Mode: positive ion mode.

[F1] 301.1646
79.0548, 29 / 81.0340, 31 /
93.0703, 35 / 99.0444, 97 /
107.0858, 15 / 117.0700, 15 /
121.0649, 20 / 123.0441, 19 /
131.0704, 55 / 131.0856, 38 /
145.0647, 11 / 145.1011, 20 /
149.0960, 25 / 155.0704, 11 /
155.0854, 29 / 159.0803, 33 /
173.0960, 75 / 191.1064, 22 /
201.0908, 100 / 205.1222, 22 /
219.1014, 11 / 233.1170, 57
Ion C15H25O6+, likely [M+H]+ of C15H24O6; structure open. Estimated probability 0.77. RT = 5.5 min

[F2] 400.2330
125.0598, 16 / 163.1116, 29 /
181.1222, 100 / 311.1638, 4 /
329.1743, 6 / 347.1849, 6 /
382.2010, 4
Ion C20H34NO7+, likely [M+NH4]+ of C20H30O7; structure open. This scan alone may not settle the call. Estimated probability 0.77. RT = 5.5 min

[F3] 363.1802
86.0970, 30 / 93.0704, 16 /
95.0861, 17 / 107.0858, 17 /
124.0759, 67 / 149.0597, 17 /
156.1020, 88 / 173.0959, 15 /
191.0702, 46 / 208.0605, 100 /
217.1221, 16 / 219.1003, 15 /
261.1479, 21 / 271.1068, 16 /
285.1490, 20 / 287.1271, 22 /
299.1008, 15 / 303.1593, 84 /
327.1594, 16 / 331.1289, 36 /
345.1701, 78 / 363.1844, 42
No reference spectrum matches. No confident formula. Precursor loses H2O to 345.1701, 2 H2O to 327.1594, C2H4O2 to 303.1593, C6H10O4 to 217.1221. By mass alone: 156.1020 C8H14NO2+, 124.0759 C7H10NO+, 107.0858 C8H11+, 95.0861 C7H11+, 86.0970 C5H12N+. RT = 5.5 min

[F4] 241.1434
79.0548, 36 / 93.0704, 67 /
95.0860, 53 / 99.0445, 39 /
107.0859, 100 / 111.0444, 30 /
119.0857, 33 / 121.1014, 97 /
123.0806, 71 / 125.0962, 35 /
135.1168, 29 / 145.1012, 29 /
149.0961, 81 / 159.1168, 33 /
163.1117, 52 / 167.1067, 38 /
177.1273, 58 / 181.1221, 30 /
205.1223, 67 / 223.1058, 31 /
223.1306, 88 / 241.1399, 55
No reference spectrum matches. No confident formula. Precursor loses 2 H2O to 205.1223, C2H4O2 to 181.1221, CH2O2 + H2O to 177.1273, C6H10O4 to 95.0860. By mass alone: 163.1117 C11H15O+, 149.0961 C10H13O+, 107.0859 C8H11+, 95.0860 C7H11+, 93.0704 C7H9+. RT = 5.6 min

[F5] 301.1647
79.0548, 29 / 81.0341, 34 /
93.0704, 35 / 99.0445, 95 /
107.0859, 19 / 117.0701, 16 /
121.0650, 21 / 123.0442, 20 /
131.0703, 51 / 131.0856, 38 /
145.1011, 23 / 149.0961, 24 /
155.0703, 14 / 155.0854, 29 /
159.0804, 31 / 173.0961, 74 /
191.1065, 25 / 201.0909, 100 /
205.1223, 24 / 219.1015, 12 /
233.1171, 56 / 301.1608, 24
Ion C15H25O6+, likely [M+H]+ of C15H24O6; structure open. Estimated probability 0.77. RT = 5.7 min

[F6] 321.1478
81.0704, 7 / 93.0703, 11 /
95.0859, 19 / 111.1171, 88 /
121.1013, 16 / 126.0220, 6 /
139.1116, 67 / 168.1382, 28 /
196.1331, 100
Ion formula probably C13H25N2O5S+. Likely class: Carboxylic acids and derivatives. Estimated probability 0.70. RT = 5.7 min.
Structure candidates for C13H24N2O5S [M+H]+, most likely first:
  CCCCCCC=CC(=O)NCC(=O)NCCS(=O)(=O)O (in silico) 0.14
  other 0.86

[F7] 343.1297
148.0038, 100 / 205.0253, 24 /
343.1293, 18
Ion C13H24N2NaO5S+, likely [M+Na]+ of C13H24N2O5S; structure open. Likely class: Carboxylic acids and derivatives. Estimated probability 0.86. RT = 5.7 min.
Structure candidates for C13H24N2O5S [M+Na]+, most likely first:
  CCCCCCC=CC(=O)NCC(=O)NCCS(=O)(=O)O (in silico) 0.15
  other 0.85

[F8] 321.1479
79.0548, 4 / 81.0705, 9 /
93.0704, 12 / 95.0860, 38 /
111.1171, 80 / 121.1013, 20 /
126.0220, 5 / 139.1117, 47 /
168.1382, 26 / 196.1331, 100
Ion formula probably C13H25N2O5S+. Likely class: Carboxylic acids and derivatives. Estimated probability 0.70. RT = 5.8 min.
Structure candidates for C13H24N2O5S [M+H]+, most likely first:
  CCCCCCC=CC(=O)NCC(=O)NCCS(=O)(=O)O (in silico) 0.14
  other 0.86

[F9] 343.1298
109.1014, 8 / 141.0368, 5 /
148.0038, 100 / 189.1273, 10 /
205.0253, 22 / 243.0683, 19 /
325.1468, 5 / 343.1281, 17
Ion formula probably C13H24N2NaO5S+. Estimated probability 0.59. RT = 5.8 min.
Structure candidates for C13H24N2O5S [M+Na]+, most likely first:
  CCCCCCC=CC(=O)NCC(=O)NCCS(=O)(=O)O (in silico) 0.11
  other 0.89

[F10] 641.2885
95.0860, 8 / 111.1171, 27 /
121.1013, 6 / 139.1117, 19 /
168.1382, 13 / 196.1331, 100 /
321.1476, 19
Ion formula probably C26H49N4O10S2+. Estimated probability 0.61. RT = 5.8 min.
Structure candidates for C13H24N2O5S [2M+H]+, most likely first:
  CCCCCCC=CC(=O)NCC(=O)NCCS(=O)(=O)O (in silico) 0.12
  other 0.88

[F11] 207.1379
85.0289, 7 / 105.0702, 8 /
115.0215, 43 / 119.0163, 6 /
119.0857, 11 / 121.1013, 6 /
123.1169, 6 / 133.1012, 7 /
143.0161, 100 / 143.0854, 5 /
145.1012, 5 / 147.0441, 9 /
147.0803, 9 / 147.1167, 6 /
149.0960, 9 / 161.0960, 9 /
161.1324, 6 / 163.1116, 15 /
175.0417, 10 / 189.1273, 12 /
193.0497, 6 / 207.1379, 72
Composition C13H19O2+; not identified further. Some main peaks are unassigned, so the spectrum may be mixed. RT = 5.9 min

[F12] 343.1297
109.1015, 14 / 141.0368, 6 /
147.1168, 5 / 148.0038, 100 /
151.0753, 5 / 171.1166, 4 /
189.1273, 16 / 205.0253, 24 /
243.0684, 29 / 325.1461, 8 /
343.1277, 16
Ion formula probably C13H24N2NaO5S+. Estimated probability 0.59. RT = 5.9 min.
Structure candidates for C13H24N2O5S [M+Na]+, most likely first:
  CCCCCCC=CC(=O)NCC(=O)NCCS(=O)(=O)O (in silico) 0.11
  other 0.89

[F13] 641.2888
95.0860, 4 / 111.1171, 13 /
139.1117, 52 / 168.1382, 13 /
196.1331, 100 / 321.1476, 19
Ion formula probably C26H49N4O10S2+. Estimated probability 0.61. RT = 5.9 min.
Structure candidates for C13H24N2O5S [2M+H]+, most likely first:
  CCCCCCC=CC(=O)NCC(=O)NCCS(=O)(=O)O (in silico) 0.12
  other 0.88

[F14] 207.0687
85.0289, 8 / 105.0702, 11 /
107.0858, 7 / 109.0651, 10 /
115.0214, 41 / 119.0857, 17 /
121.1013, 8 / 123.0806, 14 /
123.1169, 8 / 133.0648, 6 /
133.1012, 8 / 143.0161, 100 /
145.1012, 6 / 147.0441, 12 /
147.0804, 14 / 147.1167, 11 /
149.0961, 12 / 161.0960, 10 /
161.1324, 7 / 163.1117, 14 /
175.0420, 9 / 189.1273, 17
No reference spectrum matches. Ranked ion formulas (unconfirmed): C8H15O4S+ 0.23. By mass alone: 119.0857 C9H11+, 105.0702 C8H9+, 85.0289 C4H5O2+. RT = 6.0 min

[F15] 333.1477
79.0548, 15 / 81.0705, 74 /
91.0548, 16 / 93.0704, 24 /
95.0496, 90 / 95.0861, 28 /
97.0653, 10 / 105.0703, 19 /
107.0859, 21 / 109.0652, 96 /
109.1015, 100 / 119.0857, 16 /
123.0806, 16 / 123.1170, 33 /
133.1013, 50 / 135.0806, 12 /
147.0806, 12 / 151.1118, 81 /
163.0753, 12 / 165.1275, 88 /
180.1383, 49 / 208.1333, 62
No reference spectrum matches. Ranked ion formulas (unconfirmed): C14H25N2O5S+ 0.53; C22H21O3+ 0.16. The first would be C14H24N2O5S as [M+H]+. By mass alone: 165.1275 C11H17O+, 151.1118 C10H15O+, 109.1015 C8H13+, 109.0652 C7H9O+, 95.0496 C6H7O+. RT = 6.1 min

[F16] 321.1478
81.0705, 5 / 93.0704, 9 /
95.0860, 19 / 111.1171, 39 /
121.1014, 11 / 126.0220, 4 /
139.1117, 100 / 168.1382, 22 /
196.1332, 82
Ion formula probably C13H25N2O5S+. Likely class: Carboxylic acids and derivatives. Estimated probability 0.70. RT = 6.1 min.
Structure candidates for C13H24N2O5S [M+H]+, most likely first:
  CCCCCCC=CC(=O)NCC(=O)NCCS(=O)(=O)O (in silico) 0.14
  other 0.86

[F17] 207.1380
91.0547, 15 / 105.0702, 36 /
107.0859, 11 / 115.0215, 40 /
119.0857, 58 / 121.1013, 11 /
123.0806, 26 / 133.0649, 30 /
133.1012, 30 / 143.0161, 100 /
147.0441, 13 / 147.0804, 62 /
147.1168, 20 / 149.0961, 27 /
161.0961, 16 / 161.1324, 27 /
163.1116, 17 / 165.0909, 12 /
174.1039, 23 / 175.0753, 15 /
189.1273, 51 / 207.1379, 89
Composition C13H19O2+; not identified further. Estimated probability 1.00. RT = 6.1 min

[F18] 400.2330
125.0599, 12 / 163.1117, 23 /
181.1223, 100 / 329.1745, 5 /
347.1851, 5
Ion C20H34NO7+, likely [M+NH4]+ of C20H30O7; structure open. This scan alone may not settle the call. Estimated probability 0.77. RT = 6.1 min

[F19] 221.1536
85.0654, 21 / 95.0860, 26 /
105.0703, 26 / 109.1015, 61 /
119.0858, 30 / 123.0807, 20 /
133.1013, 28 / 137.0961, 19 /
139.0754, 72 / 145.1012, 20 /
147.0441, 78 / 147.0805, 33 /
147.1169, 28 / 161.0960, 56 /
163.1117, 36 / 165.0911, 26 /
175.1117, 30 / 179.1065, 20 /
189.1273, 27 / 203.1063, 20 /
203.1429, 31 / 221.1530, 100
Composition C14H21O2+; not identified further. Estimated probability 1.00. RT = 6.1 min

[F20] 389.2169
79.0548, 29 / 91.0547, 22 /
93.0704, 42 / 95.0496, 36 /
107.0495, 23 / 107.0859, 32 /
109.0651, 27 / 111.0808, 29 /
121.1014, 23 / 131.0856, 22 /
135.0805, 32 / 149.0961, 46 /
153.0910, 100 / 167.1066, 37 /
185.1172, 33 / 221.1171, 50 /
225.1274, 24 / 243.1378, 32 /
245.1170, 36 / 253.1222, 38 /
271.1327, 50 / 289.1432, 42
Ion C19H33O8+, likely [M+H]+ of C19H32O8; structure open. Estimated probability 0.79. RT = 6.2 min

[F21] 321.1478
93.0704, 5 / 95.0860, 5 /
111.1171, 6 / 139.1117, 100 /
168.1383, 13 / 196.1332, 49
Ion formula probably C13H25N2O5S+. Likely class: Carboxylic acids and derivatives. Estimated probability 0.70. RT = 6.2 min.
Structure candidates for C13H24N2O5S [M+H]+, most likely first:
  CCCCCCC=CC(=O)NCC(=O)NCCS(=O)(=O)O (in silico) 0.14
  other 0.86

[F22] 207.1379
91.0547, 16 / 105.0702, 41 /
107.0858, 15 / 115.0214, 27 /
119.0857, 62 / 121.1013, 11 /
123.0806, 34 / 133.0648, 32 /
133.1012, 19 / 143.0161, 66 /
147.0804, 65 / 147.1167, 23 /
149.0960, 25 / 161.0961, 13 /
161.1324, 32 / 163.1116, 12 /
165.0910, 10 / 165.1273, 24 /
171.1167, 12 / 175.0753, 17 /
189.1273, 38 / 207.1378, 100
Composition C13H19O2+; not identified further. Estimated probability 1.00. RT = 6.2 min

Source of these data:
Source given for the study: environmental samples
MS platform: Q Exactive
Run details: material: seawater dissolved organic matter; extract: PPL solid-phase extraction; method: positive mode
Data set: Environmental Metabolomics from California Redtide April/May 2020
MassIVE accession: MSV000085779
